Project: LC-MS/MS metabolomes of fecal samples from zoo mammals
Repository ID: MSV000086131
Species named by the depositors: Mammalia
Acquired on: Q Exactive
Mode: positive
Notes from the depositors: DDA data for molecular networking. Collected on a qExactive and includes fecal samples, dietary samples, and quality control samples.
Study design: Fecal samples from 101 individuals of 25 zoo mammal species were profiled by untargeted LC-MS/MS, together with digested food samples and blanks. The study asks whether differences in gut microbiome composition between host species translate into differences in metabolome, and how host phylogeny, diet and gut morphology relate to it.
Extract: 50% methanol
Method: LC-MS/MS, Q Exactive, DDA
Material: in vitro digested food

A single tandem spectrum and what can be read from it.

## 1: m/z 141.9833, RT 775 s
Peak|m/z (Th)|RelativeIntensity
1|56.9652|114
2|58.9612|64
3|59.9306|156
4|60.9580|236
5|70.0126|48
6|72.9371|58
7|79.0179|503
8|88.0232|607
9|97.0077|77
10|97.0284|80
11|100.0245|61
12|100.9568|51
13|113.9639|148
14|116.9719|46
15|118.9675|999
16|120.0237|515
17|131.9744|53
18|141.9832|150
Likely inorganic or metal-containing ion. This scan alone may not settle the call.
